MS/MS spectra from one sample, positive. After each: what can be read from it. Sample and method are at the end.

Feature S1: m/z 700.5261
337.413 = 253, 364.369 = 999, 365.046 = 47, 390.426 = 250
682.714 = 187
Tentative composition C39H75NO7P+. Retention time: 57.4 min.

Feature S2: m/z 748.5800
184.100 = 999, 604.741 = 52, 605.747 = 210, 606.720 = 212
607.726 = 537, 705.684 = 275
Tentative composition C41H83NO8P+. This scan alone may not settle the call. Some main peaks are unassigned, so the spectrum may be mixed. Retention time: 57.4 min.

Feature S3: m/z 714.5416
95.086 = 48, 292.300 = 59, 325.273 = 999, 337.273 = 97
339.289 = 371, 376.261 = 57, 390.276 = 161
Likely formula C40H76NO7P ([M+H]+, ion C40H77NO7P+). Retention time: 57.4 min.
Peak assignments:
  m/z 95.086 C7H11+
  m/z 292.300 C20H38N+
  m/z 325.273 C20H37O3+
  m/z 337.273 C21H37O3+
  m/z 339.289 C21H39O3+
  m/z 376.261 C19H39NO4P+
  m/z 390.276 C20H41NO4P+

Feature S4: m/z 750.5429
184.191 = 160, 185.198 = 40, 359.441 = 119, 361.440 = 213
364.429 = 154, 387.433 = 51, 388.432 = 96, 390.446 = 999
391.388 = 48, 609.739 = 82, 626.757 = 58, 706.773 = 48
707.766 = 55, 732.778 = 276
Tentative composition C43H77NO7P+. Some main peaks are unassigned, so the spectrum may be mixed. Retention time: 57.4 min.

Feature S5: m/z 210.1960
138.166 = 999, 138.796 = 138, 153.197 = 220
The ion is C12H24N3+. This scan alone may not settle the call. Some main peaks are unassigned, so the spectrum may be mixed. Retention time: 57.5 min.

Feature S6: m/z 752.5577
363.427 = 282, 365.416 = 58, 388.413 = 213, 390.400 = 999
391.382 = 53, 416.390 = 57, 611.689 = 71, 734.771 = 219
The ion is C43H79NO7P+. This scan alone may not settle the call. Some main peaks are unassigned, so the spectrum may be mixed. Retention time: 57.5 min.

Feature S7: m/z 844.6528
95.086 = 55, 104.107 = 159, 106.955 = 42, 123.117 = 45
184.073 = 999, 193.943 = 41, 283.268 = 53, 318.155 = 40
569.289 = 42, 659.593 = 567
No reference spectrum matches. No formula scored well. Small ions: 104.107 C5H14NO+, 95.086 C7H11+. Commonly read as 104.107 (choline), though other structures fit. Retention time: 57.6 min.

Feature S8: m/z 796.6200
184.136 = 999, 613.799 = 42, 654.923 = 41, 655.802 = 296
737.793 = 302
Tentative composition C46H87NO7P+. Retention time: 57.6 min.

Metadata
Source: Homo sapiens
Instrument: LTQ Orbitrap Velos
Treatment: icMERS-CoV infection
Time: 0 h
Material: primary human airway epithelial cells
Method: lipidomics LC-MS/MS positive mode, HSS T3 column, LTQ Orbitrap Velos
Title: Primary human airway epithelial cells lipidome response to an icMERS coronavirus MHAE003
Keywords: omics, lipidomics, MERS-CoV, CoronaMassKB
